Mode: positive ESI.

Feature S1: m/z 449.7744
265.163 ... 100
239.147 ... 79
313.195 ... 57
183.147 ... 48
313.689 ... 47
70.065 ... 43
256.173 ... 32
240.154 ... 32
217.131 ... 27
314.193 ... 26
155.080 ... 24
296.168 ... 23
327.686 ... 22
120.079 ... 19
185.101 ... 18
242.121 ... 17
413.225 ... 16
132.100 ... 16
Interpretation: Fragments with one fitting formula: 70.065 C4H8N+. Eluted at 4.4 min.

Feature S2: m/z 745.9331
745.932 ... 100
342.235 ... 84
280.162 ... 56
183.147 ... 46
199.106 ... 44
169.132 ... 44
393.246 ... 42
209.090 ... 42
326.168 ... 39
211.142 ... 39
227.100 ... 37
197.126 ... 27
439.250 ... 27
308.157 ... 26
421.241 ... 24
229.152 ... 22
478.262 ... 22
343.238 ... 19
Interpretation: Unassigned. Eluted at 4.8 min.

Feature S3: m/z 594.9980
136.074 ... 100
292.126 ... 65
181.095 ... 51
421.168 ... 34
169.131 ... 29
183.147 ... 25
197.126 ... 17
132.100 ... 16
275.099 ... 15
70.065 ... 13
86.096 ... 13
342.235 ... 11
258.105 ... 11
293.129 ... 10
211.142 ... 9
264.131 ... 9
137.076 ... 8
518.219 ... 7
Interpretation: Fragments with one fitting formula: 86.096 C5H12N+, 70.065 C4H8N+. Eluted at 4.8 min.

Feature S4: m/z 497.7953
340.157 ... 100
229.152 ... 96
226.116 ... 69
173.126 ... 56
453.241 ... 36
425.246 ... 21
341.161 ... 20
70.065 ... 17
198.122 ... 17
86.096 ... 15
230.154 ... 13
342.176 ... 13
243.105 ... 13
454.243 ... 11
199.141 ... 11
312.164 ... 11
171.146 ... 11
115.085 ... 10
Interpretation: Fragments with one fitting formula: 86.096 C5H12N+, 70.065 C4H8N+. Eluted at 4.6 min.

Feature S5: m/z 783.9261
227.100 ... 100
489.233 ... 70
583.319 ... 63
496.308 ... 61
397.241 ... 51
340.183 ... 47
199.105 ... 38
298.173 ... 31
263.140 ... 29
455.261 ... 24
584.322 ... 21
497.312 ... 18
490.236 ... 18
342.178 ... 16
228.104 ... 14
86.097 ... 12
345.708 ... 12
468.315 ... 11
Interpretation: Fragments with one fitting formula: 86.097 C5H12N+. Eluted at 5.0 min.

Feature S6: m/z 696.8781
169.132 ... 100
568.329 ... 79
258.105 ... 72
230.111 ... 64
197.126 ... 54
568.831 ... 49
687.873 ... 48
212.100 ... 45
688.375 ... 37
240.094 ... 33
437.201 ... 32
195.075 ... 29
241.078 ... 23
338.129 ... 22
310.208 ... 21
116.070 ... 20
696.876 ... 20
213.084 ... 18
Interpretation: Fragments with one fitting formula: 116.070 C5H10NO2+. Eluted at 4.2 min.

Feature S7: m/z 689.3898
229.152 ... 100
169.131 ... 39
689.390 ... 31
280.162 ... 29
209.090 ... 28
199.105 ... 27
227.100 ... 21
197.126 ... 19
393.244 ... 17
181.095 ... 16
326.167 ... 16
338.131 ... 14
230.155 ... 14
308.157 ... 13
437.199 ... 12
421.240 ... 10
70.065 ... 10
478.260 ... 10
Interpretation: Fragments with one fitting formula: 70.065 C4H8N+. Eluted at 4.5 min.

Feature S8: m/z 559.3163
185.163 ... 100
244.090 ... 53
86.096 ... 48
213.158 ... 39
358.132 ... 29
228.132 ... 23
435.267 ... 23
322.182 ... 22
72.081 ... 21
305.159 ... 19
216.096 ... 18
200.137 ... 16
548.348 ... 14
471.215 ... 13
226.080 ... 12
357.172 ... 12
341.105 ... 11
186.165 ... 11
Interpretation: Fragments with one fitting formula: 86.096 C5H12N+, 72.081 C4H10N+. Eluted at 4.3 min.

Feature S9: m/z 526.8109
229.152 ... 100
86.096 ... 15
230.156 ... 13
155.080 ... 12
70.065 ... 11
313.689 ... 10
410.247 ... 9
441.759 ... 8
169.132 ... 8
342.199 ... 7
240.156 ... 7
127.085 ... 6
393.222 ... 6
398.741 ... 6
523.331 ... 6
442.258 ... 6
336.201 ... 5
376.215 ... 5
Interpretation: Fragments with one fitting formula: 86.096 C5H12N+, 70.065 C4H8N+. Eluted at 4.3 min.

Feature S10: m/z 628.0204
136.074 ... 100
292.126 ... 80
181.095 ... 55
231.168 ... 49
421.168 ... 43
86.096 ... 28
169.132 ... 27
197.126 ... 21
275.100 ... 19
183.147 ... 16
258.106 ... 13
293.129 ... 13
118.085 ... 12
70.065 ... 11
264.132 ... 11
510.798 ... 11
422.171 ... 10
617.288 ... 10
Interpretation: Fragments with one fitting formula: 118.085 C5H12NO2+, 86.096 C5H12N+, 70.065 C4H8N+. Eluted at 4.9 min.

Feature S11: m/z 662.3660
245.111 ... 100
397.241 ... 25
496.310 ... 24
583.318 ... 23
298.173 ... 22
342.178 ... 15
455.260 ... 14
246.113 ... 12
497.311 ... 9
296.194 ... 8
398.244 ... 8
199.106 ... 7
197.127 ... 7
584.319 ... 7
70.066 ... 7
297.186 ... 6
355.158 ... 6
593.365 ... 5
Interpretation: Fragments with one fitting formula: 70.066 C4H8N+. Eluted at 4.7 min.

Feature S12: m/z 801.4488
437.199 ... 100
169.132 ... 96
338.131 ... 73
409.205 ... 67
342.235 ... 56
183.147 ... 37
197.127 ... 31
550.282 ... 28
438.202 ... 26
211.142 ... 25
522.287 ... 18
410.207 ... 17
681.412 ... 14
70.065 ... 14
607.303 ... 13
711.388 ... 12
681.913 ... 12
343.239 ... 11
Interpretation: Tentative composition C39H61N8O10+. The call may need more than this one scan. Eluted at 5.0 min.
Assigned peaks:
- 70.065 = C4H8N+
- 197.127 = C8H15N5O+•
- 342.235 = C12H32N5O6+
- 522.287 = C20H40N7O9+
- 550.282 = C21H40N7O10+
- 681.412 = C33H57N6O9+

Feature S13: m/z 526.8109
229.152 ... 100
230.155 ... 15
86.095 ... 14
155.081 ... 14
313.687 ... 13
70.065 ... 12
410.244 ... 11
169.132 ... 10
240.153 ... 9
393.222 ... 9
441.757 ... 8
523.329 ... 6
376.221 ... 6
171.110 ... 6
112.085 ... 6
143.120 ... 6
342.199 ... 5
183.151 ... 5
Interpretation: Fragments with one fitting formula: 86.095 C5H12N+, 70.065 C4H8N+. Eluted at 4.3 min.

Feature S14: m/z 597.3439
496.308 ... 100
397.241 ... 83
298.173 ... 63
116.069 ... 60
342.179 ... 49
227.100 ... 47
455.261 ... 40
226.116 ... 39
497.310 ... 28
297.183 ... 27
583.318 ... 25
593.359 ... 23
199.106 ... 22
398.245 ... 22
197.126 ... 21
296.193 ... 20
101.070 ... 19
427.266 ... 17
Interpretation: Fragments with one fitting formula: 101.070 C4H9N2O+. Eluted at 4.7 min.

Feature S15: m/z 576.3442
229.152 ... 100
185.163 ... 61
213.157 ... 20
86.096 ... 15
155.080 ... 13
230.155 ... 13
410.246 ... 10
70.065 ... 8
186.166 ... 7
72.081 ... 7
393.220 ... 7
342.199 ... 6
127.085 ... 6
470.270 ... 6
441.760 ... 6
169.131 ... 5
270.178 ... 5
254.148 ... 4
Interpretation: Fragments with one fitting formula: 86.096 C5H12N+, 72.081 C4H10N+, 70.065 C4H8N+. Eluted at 4.4 min.

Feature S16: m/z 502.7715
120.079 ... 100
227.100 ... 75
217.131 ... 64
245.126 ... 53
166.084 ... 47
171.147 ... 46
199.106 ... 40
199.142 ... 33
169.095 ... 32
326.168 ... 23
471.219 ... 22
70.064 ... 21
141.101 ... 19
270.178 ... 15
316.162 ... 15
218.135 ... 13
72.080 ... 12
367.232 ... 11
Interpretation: Fragments with one fitting formula: 72.080 C4H10N+, 70.064 C4H8N+. Eluted at 4.7 min.

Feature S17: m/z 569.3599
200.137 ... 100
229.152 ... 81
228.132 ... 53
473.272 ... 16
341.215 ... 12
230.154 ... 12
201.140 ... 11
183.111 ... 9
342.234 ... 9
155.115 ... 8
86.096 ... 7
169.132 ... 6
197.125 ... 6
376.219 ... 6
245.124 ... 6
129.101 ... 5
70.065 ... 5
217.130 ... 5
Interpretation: Fragments with one fitting formula: 86.096 C5H12N+, 70.065 C4H8N+. Eluted at 4.4 min.

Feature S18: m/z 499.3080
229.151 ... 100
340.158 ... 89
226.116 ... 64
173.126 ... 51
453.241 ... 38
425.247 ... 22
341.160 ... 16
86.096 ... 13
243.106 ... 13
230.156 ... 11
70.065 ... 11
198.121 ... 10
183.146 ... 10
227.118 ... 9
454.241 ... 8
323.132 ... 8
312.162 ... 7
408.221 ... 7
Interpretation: Fragments with one fitting formula: 86.096 C5H12N+, 70.065 C4H8N+. Eluted at 4.6 min.

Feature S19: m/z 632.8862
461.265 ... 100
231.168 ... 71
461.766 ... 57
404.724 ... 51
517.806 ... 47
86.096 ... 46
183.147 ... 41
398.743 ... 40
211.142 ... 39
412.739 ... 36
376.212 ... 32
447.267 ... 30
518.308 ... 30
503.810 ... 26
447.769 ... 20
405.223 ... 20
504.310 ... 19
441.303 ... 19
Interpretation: Fragments with one fitting formula: 86.096 C5H12N+. Eluted at 4.7 min.

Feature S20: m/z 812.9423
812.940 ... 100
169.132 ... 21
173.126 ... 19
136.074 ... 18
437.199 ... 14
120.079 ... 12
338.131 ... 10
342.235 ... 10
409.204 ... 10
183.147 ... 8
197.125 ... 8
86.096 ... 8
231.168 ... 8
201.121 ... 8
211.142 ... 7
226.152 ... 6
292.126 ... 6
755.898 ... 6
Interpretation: Fragments with one fitting formula: 86.096 C5H12N+. Eluted at 5.0 min.

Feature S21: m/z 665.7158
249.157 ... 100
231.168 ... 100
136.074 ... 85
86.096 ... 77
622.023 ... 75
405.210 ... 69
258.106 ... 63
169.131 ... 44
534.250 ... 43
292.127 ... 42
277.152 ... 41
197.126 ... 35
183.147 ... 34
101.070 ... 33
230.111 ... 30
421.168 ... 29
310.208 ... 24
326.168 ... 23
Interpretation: Fragments with one fitting formula: 101.070 C4H9N2O+, 86.096 C5H12N+. Eluted at 5.0 min.

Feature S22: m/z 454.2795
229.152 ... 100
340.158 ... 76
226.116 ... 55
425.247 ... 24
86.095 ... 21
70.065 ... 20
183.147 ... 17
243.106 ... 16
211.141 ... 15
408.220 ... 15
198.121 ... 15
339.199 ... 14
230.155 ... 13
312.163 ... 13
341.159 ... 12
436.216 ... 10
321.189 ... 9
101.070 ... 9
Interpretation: Fragments with one fitting formula: 86.095 C5H12N+, 70.065 C4H8N+. Eluted at 4.6 min.

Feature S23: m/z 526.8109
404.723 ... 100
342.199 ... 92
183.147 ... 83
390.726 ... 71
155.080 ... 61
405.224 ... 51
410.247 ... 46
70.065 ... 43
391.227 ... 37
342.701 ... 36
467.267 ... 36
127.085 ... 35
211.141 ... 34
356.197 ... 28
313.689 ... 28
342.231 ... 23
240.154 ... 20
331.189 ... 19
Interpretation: Fragments with one fitting formula: 70.065 C4H8N+. Eluted at 4.4 min.

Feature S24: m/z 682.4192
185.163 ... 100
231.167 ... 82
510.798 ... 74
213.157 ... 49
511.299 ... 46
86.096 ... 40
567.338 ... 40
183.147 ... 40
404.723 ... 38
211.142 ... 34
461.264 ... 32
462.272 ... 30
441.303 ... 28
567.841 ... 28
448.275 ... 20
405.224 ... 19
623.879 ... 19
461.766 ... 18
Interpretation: Fragments with one fitting formula: 86.096 C5H12N+. Eluted at 4.8 min.

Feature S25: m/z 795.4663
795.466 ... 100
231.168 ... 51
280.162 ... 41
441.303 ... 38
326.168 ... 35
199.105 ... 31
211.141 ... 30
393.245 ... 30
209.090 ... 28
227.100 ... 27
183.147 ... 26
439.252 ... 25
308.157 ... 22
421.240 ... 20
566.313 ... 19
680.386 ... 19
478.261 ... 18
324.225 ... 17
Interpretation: Not annotated. Eluted at 4.9 min.

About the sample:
Source given for the study: food metagenome
Acquired on: maXis
Study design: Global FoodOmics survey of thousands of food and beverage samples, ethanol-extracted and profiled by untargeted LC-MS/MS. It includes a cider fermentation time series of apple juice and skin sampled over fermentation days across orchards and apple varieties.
Extract: ethanol-water
Material: food
Method: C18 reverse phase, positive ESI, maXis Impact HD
Title: GFOP - Food - Plate1-26;28
Keywords: Food, Global FoodOmics, GFOP, Beverage
MassIVE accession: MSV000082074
